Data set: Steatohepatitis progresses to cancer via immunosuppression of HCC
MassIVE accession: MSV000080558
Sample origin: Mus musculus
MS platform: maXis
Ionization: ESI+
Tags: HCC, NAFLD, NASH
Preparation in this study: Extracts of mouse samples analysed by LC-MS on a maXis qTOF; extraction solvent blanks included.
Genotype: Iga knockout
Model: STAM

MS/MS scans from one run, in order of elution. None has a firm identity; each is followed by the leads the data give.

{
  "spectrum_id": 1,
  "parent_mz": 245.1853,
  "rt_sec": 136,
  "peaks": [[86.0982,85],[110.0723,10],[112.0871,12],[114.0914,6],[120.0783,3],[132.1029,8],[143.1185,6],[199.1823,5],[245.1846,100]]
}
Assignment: Likely formula C12H24N2O3 ([M+H]+, ion C12H25N2O3+).

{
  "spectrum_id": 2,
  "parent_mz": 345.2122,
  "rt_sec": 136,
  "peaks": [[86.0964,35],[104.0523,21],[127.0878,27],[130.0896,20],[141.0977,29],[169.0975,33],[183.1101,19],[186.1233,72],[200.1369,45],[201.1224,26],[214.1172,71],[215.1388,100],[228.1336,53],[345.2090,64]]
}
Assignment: By mass alone: 86.0964 C5H12N+. Often a marker: 86.0964 (leucine or isoleucine immonium); isomers are possible. Formula: undetermined. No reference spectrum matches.

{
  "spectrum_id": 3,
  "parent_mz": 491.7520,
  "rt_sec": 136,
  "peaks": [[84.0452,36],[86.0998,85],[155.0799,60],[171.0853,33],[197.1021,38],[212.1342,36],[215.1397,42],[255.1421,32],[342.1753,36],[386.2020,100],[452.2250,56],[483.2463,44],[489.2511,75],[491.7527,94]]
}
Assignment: By mass alone: 84.0452 C4H6NO+. Often a marker: 84.0452 (glutamate or glutamine fragment); isomers are possible. Formula: undetermined. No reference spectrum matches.

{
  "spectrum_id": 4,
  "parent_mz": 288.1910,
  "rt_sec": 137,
  "peaks": [[75.0564,6],[86.0980,36],[116.0707,32,"C5H10NO2+"],[118.0846,8],[129.1030,50,"C6H13N2O+"],[130.0848,7],[132.1050,16],[143.1180,73,"C7H15N2O+"],[144.1222,9],[157.0970,59,"C7H13N2O2+"],[158.1012,8],[171.1128,100,"C8H15N2O2+"],[172.1146,13],[288.1880,23,"precursor"]]
}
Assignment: Likely formula C13H25N3O4 ([M+H]+, ion C13H26N3O4+). A better scan would help confirm this.
Ranked candidates for C13H25N3O4 [M+H]+: Ile-Gly-Val, CCC(C)C(N)C(=O)NCC(=O)NC(C(=O)O)C(C)C, p=0.10 | Gly-Ile-Val, CCC(C)C(NC(=O)CN)C(=O)NC(C(=O)O)C(C)C, p=0.06 | Gly-Leu-Val, CC(C)CC(NC(=O)CN)C(=O)NC(C(=O)O)C(C)C, p=0.04 | Leu-Gly-Val, CC(C)CC(N)C(=O)NCC(=O)NC(C(=O)O)C(C)C, p=0.04 | none of these, p=0.76

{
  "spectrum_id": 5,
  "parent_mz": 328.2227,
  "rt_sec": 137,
  "peaks": [[86.0983,14],[114.0910,22,"C6H12NO+"],[116.0708,59,"C5H10NO2+"],[120.0840,13],[183.1522,10],[185.1677,22],[196.1325,13,"C11H18NO2+"],[213.1596,61,"C11H21N2O2+"],[215.1357,12],[280.1651,14,"C14H22N3O3+ (loss of C2H8O)"],[295.1639,8],[326.1548,7],[326.2018,13],[328.2234,100,"precursor"]]
}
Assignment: Likely formula C16H29N3O4 ([M+H]+, ion C16H30N3O4+). A better scan would help confirm this.

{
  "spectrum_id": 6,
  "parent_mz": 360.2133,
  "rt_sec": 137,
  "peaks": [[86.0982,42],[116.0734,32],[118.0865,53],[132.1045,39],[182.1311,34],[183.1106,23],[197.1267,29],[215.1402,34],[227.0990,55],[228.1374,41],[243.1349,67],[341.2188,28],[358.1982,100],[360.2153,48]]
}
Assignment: Composition C16H30N3O6+; not identified further. A better scan would help confirm this.

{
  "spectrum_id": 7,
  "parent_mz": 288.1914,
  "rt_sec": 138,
  "peaks": [[84.0815,14,"C5H10N+"],[86.0985,48],[87.1002,9],[116.0712,32,"C5H10NO2+"],[118.0873,14],[129.1032,89],[130.1048,9],[132.1016,43,"C6H14NO2+"],[143.1189,69],[144.1213,9],[157.0975,100,"C7H13N2O2+"],[158.1013,10],[171.1117,55,"C8H15N2O2+"],[288.1905,57,"precursor"]]
}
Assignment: Likely formula C13H25N3O4 ([M+H]+, ion C13H26N3O4+). A better scan would help confirm this.
Ranked candidates for C13H25N3O4 [M+H]+: Ile-Gly-Val, CCC(C)C(N)C(=O)NCC(=O)NC(C(=O)O)C(C)C, p=0.10 | Gly-Ile-Val, CCC(C)C(NC(=O)CN)C(=O)NC(C(=O)O)C(C)C, p=0.06 | Gly-Leu-Val, CC(C)CC(NC(=O)CN)C(=O)NC(C(=O)O)C(C)C, p=0.04 | Leu-Gly-Val, CC(C)CC(N)C(=O)NCC(=O)NC(C(=O)O)C(C)C, p=0.04 | none of these, p=0.76

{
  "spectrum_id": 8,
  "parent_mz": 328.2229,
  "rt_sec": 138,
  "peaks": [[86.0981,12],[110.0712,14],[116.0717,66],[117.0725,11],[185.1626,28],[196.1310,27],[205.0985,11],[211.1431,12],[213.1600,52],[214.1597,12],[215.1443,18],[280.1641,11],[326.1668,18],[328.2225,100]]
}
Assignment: Composition C16H30N3O4+; not identified further. A better scan would help confirm this.
